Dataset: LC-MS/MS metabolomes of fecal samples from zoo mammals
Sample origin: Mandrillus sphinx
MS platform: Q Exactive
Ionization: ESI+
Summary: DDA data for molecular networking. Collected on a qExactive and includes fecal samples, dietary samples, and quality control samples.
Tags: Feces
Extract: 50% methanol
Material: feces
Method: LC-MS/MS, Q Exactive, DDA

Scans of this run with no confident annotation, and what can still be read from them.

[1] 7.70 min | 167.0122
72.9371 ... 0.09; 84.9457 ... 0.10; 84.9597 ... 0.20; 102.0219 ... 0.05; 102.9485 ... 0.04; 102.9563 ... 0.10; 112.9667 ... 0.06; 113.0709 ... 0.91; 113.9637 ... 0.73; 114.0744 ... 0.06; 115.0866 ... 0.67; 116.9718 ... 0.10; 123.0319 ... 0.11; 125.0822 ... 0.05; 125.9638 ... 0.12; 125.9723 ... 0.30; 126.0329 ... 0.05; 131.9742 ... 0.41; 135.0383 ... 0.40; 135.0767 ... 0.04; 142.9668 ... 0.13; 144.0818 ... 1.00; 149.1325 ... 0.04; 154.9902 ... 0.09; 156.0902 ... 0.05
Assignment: Reads as inorganic or metal-containing ion. A better scan would help confirm this. Estimated probability 0.78.

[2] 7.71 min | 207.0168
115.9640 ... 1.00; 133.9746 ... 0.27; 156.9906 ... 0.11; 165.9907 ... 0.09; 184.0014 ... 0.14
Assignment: Reads as inorganic or metal-containing ion. Estimated probability 0.80.

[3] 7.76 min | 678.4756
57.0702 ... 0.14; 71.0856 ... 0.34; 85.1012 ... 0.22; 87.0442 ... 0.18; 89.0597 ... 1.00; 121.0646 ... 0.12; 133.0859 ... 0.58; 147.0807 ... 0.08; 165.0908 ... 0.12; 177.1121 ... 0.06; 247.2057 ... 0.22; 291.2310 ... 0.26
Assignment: Fragment formulas: 133.0859 C6H13O3+, 89.0597 C4H9O2+, 71.0856 C5H11+. Tentatively CC(C)CCCCCCc1ccc(OCCOCCOCCOCCOCCOCCOCCOCCOCCOCCO)cc1 or a related isomer (C35H64O11, [M+NH4]+). Estimated probability 0.52.
Candidates for C35H64O11 [M+NH4]+, with the chance of each: CCCCCCCCCc1ccc(OCCOCCOCCOCCOCCOCCOCCOCCOCCOCCO)cc1 (0.29) | CCCCCCC(C)(C)c1ccc(OCCOCCOCCOCCOCCOCCOCCOCCOCCOCCO)cc1 (0.14) | CC(C)C(C)CC(C)(C)c1ccc(OCCOCCOCCOCCOCCOCCOCCOCCOCCOCCO)cc1 (0.06) | CC(C)CCCCCCc1ccc(OCCOCCOCCOCCOCCOCCOCCOCCOCCOCCO)cc1 (0.03) | not listed (0.48)

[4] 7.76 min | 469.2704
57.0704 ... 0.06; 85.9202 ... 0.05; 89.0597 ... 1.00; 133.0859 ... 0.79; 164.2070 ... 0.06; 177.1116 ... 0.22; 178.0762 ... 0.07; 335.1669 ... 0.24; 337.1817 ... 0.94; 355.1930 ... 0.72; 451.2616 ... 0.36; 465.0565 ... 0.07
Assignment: Precursor loses H2O to 451.2616. Low-mass fragments fit 133.0859 C6H13O3+, 89.0597 C4H9O2+.

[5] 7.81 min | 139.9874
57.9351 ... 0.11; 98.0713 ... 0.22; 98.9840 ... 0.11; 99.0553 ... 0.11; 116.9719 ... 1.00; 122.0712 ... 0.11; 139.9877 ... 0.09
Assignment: Reads as inorganic or metal-containing ion. A better scan would help confirm this. Estimated probability 0.78.

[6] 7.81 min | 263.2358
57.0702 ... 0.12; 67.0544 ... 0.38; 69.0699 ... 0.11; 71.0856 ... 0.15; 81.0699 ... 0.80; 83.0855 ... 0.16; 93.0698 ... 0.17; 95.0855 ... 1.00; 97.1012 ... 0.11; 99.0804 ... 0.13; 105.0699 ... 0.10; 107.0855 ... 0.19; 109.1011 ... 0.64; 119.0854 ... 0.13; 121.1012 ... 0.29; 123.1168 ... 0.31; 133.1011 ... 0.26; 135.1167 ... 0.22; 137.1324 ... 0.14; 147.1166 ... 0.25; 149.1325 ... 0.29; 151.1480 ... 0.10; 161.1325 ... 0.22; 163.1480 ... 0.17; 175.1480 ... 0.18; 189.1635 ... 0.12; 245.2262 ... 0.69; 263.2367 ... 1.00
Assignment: Precursor loses H2O to 245.2262. Fragments: 95.0855 C7H11+, 81.0699 C6H9+. Composition C18H31O+; not identified further. Likely class: Fatty Acyls. Estimated probability 1.00.

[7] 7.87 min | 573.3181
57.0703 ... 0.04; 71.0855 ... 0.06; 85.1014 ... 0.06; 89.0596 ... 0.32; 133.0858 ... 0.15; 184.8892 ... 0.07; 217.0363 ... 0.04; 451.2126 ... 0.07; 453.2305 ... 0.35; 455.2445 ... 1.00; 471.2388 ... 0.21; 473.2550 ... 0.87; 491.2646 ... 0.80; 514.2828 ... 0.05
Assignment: Low-mass fragments fit 133.0858 C6H13O3+, 89.0596 C4H9O2+, 85.1014 C6H13+.

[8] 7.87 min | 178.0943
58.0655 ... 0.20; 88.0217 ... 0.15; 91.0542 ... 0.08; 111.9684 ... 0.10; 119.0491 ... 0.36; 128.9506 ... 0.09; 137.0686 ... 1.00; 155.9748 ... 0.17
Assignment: Low-mass fragments fit 58.0655 C3H8N+.

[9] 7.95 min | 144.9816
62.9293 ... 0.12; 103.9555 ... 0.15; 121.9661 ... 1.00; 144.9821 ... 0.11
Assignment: Reads as inorganic or metal-containing ion. Estimated probability 0.80.

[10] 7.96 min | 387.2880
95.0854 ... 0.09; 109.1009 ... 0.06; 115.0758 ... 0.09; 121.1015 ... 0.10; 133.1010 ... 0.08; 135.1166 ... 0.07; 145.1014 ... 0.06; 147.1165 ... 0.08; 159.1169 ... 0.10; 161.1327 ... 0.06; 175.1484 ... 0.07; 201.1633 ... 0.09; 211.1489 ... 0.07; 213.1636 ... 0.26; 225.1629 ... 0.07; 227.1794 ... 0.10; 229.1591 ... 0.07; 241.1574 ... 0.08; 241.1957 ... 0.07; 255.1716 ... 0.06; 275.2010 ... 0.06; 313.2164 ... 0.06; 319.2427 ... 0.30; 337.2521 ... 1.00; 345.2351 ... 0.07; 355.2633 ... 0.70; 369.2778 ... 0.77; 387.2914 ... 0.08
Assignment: Precursor loses H2O to 369.2778, CH4O to 355.2633. Peaks explained: 369.2778 C25H37O2+, 355.2633 C24H35O2+, 337.2521 C24H33O+. Tentatively Cholic Acid, Methyl Ester, COC(=O)CCC(C)C1CCC2C3C(O)CC4CC(O)CCC4(C)C3CC(O)C12C or a related isomer (C25H42O5, [M+H-2H2O]+). Estimated probability 0.51.

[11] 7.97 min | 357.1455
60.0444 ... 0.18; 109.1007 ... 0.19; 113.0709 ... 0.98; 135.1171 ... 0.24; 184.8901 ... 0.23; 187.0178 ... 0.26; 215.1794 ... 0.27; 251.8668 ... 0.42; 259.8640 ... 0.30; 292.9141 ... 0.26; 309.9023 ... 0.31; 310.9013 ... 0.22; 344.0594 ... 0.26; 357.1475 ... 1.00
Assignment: Low-mass fragments fit 135.1171 C10H15+, 113.0709 C5H9N2O+, 109.1007 C8H13+.

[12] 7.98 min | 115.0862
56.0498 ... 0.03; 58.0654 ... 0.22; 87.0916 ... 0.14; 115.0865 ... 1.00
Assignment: Precursor loses CO to 87.0916. Assigned ions: 87.0916 C4H11N2+, 58.0654 C3H8N+. Likely formula C5H10N2O ([M+H]+, ion C5H11N2O+). Estimated probability 0.90.
Candidates for C5H10N2O [M+H]+, with the chance of each: 1,3-Dimethyl-2-imidazolidinone, CN1CCN(C)C1=O (0.34) | 1-methylpiperazin-2-one, CN1CCNCC1=O (0.07) | not listed (0.59)

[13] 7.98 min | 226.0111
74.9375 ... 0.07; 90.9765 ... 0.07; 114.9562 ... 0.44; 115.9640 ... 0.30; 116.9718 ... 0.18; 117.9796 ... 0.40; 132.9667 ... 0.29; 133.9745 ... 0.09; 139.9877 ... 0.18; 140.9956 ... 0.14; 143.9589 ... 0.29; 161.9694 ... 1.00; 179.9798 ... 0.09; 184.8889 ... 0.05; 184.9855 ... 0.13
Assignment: Reads as inorganic or metal-containing ion. Estimated probability 0.80.

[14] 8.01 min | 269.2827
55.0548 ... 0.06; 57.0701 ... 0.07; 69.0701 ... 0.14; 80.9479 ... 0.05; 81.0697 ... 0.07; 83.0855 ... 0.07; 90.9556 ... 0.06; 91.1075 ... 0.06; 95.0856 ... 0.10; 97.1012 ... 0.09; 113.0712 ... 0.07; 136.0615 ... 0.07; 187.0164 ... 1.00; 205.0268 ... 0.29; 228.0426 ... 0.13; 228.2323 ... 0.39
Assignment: Best ion formula, uncertain: C18H37O+. The call may need more than this one scan. Some main peaks are unassigned, so the spectrum may be mixed.

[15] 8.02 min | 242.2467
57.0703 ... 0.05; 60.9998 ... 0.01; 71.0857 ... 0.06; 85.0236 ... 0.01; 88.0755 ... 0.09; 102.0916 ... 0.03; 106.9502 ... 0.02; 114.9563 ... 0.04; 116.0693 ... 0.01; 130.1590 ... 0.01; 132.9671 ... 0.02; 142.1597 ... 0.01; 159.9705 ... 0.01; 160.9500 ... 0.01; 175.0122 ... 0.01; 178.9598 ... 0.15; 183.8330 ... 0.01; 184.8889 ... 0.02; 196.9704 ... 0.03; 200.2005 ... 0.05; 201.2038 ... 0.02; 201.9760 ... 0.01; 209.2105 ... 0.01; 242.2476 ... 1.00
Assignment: Precursor loses C3H6 to 200.2005. Main product ions: 200.2005 C12H26NO+, 88.0755 C4H10NO+, 71.0857 C5H11+, 57.0703 C4H9+. Likely formula C15H31NO ([M+H]+, ion C15H32NO+).

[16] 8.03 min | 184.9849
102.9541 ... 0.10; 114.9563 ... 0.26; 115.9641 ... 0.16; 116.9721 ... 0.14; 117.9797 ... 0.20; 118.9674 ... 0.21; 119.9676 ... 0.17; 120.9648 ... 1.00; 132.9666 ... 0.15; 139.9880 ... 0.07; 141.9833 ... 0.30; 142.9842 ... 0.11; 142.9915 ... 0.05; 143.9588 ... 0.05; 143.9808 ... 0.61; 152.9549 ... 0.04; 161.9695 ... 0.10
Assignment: Reads as inorganic or metal-containing ion. Estimated probability 0.80.

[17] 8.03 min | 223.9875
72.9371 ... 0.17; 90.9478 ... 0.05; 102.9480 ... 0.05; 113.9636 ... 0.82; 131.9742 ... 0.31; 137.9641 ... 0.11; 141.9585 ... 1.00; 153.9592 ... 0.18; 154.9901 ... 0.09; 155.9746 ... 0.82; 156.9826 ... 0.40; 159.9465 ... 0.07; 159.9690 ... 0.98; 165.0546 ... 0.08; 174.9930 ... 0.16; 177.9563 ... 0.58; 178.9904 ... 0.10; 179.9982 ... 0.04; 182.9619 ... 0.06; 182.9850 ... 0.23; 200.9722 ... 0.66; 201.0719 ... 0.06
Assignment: Reads as inorganic or metal-containing ion. Estimated probability 0.80.

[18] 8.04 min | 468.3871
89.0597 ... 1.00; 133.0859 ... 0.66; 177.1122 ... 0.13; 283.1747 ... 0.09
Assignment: Likely formula C24H50O7 ([M+NH4]+, ion C24H54NO7+). Likely class: Organooxygen compounds. Estimated probability 0.89.
Candidates for C24H50O7 [M+NH4]+, with the chance of each: Hexaethylene glycol monododecyl ether, CCCCCCCCCCCCOCCOCCOCCOCCOCCOCCO (0.15) | CCCCCCCCCCC(C)OCCOCCOCCOCCOCCOCCO (in silico) (0.05) | CCCCCCCC(CCCC)OCCOCCOCCOCCOCCOCCO (0.04) | not listed (0.76)

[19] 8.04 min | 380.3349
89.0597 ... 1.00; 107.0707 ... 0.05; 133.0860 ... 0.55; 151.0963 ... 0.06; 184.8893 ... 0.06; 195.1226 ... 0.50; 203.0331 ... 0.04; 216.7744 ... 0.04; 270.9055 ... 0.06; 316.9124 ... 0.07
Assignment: Fragment formulas: 195.1226 C8H19O5+, 151.0963 C6H15O4+. Tentatively 3,6,9,12-Tetraoxatetracosan-1-ol, CCCCCCCCCCCCOCCOCCOCCOCCO or a related isomer (C20H42O5, [M+NH4]+). Estimated probability 0.68.
Candidates for C20H42O5 [M+NH4]+, with the chance of each: 3,6,9,12-Tetraoxatetracosan-1-ol, CCCCCCCCCCCCOCCOCCOCCOCCO (0.68) | 2-[2-[2-(2-dodecan-2-yloxyethoxy)ethoxy]ethoxy]ethanol, CCCCCCCCCCC(C)OCCOCCOCCOCCO (0.09) | 2-[2-[2-(2-dodecan-3-yloxyethoxy)ethoxy]ethoxy]ethanol, CCCCCCCCCC(CC)OCCOCCOCCOCCO (0.06) | not listed (0.17)
